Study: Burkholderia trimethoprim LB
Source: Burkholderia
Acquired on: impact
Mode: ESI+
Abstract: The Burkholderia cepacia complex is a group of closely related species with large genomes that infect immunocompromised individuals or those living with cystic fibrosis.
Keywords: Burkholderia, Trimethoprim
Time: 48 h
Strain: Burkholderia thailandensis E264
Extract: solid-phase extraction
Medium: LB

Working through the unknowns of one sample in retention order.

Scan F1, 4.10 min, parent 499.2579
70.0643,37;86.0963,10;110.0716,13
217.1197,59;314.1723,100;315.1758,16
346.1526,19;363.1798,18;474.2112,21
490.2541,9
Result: Small ions: 110.0716 C5H8N3+, 86.0963 C5H12N+. No formula scored well. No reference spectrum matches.

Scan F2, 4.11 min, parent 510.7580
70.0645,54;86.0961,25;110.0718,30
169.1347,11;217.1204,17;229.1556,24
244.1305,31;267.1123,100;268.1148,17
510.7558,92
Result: Small ions: 169.1347 C9H17N2O+, 86.0961 C5H12N+, 70.0645 C4H8N+. Commonly read as 86.0961 (leucine or isoleucine immonium), 70.0645 (proline immonium), though other structures fit. No formula scored well. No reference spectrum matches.

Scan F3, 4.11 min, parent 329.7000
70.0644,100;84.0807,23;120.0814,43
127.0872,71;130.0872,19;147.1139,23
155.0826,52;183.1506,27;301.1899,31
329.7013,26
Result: Small ions: 127.0872 C6H11N2O+, 84.0807 C5H10N+. Commonly read as 84.0807 (lysine or pipecolate immonium), though other structures fit. No formula scored well. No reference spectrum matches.

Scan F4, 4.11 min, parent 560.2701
70.0644,61 <C4H8N+>;120.0810,21;141.1031,25 <C7H13N2O+>
169.0988,23;229.1563,100;245.1148,50 <C10H17N2O5+>
263.1406,28 <C14H19N2O3+>;360.1937,55 <C19H26N3O4+>;361.1973,18
560.2726,51 <C27H38N5O8+ precursor>
Result: Likely CC(N)C(=O)N1CCCC1C(=O)NC(Cc1ccccc1)C(=O)N1CCCC1C(=O)NC(CCC(=O)O)C(=O)O or a close isomer (C27H37N5O8, [M+H]+).
Chance of each structure for C27H37N5O8 [M+H]+: CC(N)C(=O)N1CCCC1C(=O)NC(Cc1ccccc1)C(=O)N1CCCC1C(=O)NC(CCC(=O)O)C(=O)O: 0.72 | something else: 0.28

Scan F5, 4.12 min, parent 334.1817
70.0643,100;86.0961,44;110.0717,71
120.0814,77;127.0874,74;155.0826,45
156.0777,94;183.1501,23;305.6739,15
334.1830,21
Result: Small ions: 127.0874 C6H11N2O+, 86.0961 C5H12N+. Commonly read as 86.0961 (leucine or isoleucine immonium), though other structures fit. No formula scored well. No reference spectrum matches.

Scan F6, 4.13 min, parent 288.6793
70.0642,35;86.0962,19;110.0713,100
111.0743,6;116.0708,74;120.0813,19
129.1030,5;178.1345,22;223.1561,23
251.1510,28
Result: Small ions: 86.0962 C5H12N+. Commonly read as 86.0962 (leucine or isoleucine immonium), though other structures fit. No formula scored well. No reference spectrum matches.

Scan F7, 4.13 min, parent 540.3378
70.0643,49;86.0962,31 <C5H12N+>;98.0599,13 <C5H8NO+>
110.0712,10 <C5H8N3+>;126.0552,14 <C6H8NO2+>;183.1500,51
211.1451,52 <C11H19N2O2+>;330.2035,23 <C15H28N3O5+>;427.2556,26 <C20H35N4O6+>
540.3381,100 <C26H46N5O7+ precursor>
Result: Tentatively CCC(C)C(N)C(=O)N1CCCC1C(=O)N1CCCC1C(=O)NC(CC(C)C)C(=O)NC(C(=O)O)C(C)O or a related isomer (C26H45N5O7, [M+H]+). Likely class: Polypeptides.
Chance of each structure for C26H45N5O7 [M+H]+: CCC(C)C(N)C(=O)N1CCCC1C(=O)N1CCCC1C(=O)NC(CC(C)C)C(=O)NC(C(=O)O)C(C)O: 0.28 | CCC(C)C(N)C(=O)N1CCCC1C(=O)N1CCCC1C(=O)NC(C(=O)NC(C(=O)O)C(C)O)C(C)CC (in silico): 0.03 | CC(C)CC(N)C(=O)N1CCCC1C(=O)N1CCCC1C(=O)NC(CC(C)C)C(=O)NC(C(=O)O)C(C)O (in silico): 0.03 | something else: 0.66

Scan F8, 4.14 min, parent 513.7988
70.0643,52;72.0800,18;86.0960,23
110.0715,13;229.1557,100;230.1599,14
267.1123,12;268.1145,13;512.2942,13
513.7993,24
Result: Small ions: 110.0715 C5H8N3+, 86.0960 C5H12N+. Commonly read as 86.0960 (leucine or isoleucine immonium), though other structures fit. No formula scored well. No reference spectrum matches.

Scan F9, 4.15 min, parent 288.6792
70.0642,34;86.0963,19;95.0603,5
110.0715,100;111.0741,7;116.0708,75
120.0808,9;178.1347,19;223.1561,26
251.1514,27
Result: Small ions: 86.0963 C5H12N+. Commonly read as 86.0963 (leucine or isoleucine immonium), though other structures fit. No formula scored well. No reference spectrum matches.

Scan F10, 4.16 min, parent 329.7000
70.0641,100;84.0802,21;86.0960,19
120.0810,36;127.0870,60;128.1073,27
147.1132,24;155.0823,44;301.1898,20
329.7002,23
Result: Small ions: 127.0870 C6H11N2O+, 86.0960 C5H12N+, 84.0802 C5H10N+. Commonly read as 86.0960 (leucine or isoleucine immonium), 84.0802 (lysine or pipecolate immonium), though other structures fit. No formula scored well. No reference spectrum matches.

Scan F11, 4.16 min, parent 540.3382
70.0642,50;86.0960,31 <C5H12N+>;98.0603,15 <C5H8NO+>
126.0555,15 <C6H8NO2+>;183.1499,51;211.1450,48 <C11H19N2O2+>
215.1405,9 <C10H19N2O3+>;330.2027,22 <C15H28N3O5+>;427.2563,23 <C20H35N4O6+>
540.3386,100 <C26H46N5O7+ precursor>
Result: Tentatively CCC(C)C(N)C(=O)N1CCCC1C(=O)N1CCCC1C(=O)NC(CC(C)C)C(=O)NC(C(=O)O)C(C)O or a related isomer (C26H45N5O7, [M+H]+).
Chance of each structure for C26H45N5O7 [M+H]+: CCC(C)C(N)C(=O)N1CCCC1C(=O)N1CCCC1C(=O)NC(CC(C)C)C(=O)NC(C(=O)O)C(C)O: 0.28 | CCC(C)C(N)C(=O)N1CCCC1C(=O)N1CCCC1C(=O)NC(C(=O)NC(C(=O)O)C(C)O)C(C)CC (in silico): 0.03 | CC(C)CC(N)C(=O)N1CCCC1C(=O)N1CCCC1C(=O)NC(CC(C)C)C(=O)NC(C(=O)O)C(C)O (in silico): 0.03 | something else: 0.66

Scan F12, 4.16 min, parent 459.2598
70.0642,100;98.0600,18 <C5H8NO+>;110.0717,13 <C5H8N3+>
169.1345,29 <C9H17N2O+>;197.1291,72 <C10H17N2O2+>;263.1403,77 <C14H19N2O3+>
264.1425,12;360.1927,60 <C19H26N3O4+>;361.1956,12
459.2603,94 <C24H35N4O5+ precursor>
Result: C24H35N4O5+; most likely C24H34N4O5 as [M+H]+. No structure assigned.
Chance of each structure for C24H34N4O5 [M+H]+: CC(C)C(N)C(=O)N1CCCC1C(=O)N1CCCC1C(=O)NC(Cc1ccccc1)C(=O)O (in silico): 0.22 | something else: 0.78

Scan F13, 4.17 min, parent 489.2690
70.0643,92;116.0710,28 <C5H10NO2+>;136.0764,44 <C8H10NO+>
183.1504,24;211.1454,22 <C11H19N2O2+>;233.1298,46 <C13H17N2O2+>
245.1296,81 <C14H17N2O2+>;263.1400,91 <C14H19N2O3+>;279.1351,24 <C14H19N2O4+>
489.2710,100 <C25H37N4O6+ precursor>
Result: Ion formula probably C25H37N4O6+.

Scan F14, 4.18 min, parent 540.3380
70.0643,47;86.0963,29 <C5H12N+>;98.0604,13 <C5H8NO+>
126.0556,15 <C6H8NO2+>;183.1501,46;211.1450,46 <C11H19N2O2+>
215.1397,10 <C10H19N2O3+>;330.2035,23 <C15H28N3O5+>;427.2556,28 <C20H35N4O6+>
540.3389,100 <C26H46N5O7+ precursor>
Result: Ion formula C26H46N5O7+; adduct and structure open.

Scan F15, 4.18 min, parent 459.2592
70.0642,100;72.0800,11;98.0604,18 <C5H8NO+>
110.0715,11 <C5H8N3+>;126.0555,12 <C6H8NO2+>;169.1345,30 <C9H17N2O+>
197.1299,66 <C10H17N2O2+>;263.1402,85 <C14H19N2O3+>;360.1926,57 <C19H26N3O4+>
459.2614,89 <C24H35N4O5+ precursor>
Result: C24H35N4O5+; most likely C24H34N4O5 as [M+H]+. No structure assigned. Likely class: Polypeptides.
Chance of each structure for C24H34N4O5 [M+H]+: CC(C)C(N)C(=O)N1CCCC1C(=O)N1CCCC1C(=O)NC(Cc1ccccc1)C(=O)O (in silico): 0.22 | something else: 0.78
